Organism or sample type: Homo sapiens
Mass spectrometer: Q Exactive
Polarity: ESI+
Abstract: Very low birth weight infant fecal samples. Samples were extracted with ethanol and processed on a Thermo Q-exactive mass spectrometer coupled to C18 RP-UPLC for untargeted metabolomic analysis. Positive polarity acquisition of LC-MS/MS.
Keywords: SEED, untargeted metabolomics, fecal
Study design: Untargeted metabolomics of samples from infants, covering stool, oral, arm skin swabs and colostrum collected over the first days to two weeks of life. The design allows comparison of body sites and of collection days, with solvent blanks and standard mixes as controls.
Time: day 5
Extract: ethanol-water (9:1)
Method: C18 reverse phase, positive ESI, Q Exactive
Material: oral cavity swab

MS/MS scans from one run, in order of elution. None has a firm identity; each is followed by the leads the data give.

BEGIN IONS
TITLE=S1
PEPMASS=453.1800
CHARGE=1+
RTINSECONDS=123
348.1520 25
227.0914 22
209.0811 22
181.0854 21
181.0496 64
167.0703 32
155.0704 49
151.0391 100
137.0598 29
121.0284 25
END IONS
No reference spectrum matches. No formula scored well.

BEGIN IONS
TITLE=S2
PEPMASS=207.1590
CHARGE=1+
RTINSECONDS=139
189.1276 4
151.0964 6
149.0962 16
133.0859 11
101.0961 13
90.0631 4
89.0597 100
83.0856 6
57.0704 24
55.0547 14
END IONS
[M+H]+ of C10H22O4, probably Triethylene glycol monobutyl ether, CCCCOCCOCCOCCO. Class: Organooxygen compounds. Estimated probability 0.88.
Candidates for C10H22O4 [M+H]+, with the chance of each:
  Triethylene glycol monobutyl ether, CCCCOCCOCCOCCO (0.88)
  none of these (0.12)
Assigned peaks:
  m/z 151.0964 C6H15O4+ (*OCCOCCOCCO)
  m/z 133.0859 C6H13O3+ (*CCOCCOCCO)
  m/z 101.0961 C6H13O+ (*CCOCCCC)
  m/z 89.0597 C4H9O2+ (*CCOCCO)
  m/z 83.0856 C6H11+
  m/z 57.0704 C4H9+ (*CCCC)
  m/z 55.0547 C4H7+

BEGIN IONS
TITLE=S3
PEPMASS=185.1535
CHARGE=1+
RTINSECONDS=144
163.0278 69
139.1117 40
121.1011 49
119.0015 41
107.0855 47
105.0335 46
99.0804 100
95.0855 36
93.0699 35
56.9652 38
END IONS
Likely formula C11H20O2 ([M+H]+, ion C11H21O2+). Estimated probability 0.88.
Assigned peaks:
  m/z 139.1117 C9H15O+ (loss of C2H6O)
  m/z 107.0855 C8H11+ (loss of C3H10O2)
  m/z 99.0804 C6H11O+ (loss of C5H10O)
  m/z 95.0855 C7H11+ (loss of C4H10O2)
  m/z 93.0699 C7H9+ (loss of C4H12O2)

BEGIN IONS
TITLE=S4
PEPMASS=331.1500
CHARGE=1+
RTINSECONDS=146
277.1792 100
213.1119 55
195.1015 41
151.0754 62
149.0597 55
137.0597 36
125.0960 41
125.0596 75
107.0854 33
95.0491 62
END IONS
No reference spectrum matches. No formula scored well. Low-mass fragments fit 107.0854 C8H11+.

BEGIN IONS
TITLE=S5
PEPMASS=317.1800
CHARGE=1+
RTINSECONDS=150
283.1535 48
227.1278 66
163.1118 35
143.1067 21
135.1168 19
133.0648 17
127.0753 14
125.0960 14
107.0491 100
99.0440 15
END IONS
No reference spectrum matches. No formula scored well. Low-mass fragments fit 135.1168 C10H15+.

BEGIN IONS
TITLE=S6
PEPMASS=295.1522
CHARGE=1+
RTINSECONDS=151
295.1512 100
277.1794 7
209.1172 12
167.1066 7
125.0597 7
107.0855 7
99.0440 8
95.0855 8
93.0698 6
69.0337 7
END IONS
Ion formula probably C14H24NaO5+. This ion alone may not settle the call. Estimated probability 0.82.
Assigned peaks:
  m/z 295.1512 C14H24NaO5+ precursor
  m/z 209.1172 C12H17O3+ (loss of C2H7NaO2)
  m/z 167.1066 C10H15O2+
  m/z 125.0597 C7H9O2+
  m/z 107.0855 C8H11+
  m/z 99.0440 C5H7O2+
  m/z 95.0855 C7H11+
  m/z 93.0698 C7H9+
  m/z 69.0337 C4H5O+

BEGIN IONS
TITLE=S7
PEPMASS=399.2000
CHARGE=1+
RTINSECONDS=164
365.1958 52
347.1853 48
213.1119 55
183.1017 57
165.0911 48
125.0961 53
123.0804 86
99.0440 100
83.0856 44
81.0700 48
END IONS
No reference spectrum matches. Candidate ion formulas, none certain: C20H31O8+ 0.41. Low-mass fragments fit 83.0856 C6H11+, 81.0700 C6H9+.

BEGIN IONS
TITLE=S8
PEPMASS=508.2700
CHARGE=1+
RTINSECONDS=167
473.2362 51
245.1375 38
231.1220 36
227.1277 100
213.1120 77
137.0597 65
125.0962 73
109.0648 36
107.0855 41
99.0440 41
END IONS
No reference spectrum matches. Candidate ion formulas, none certain: C30H38NO6+ 0.43; C27H42NO6S+ 0.25. Low-mass fragments fit 107.0855 C8H11+.
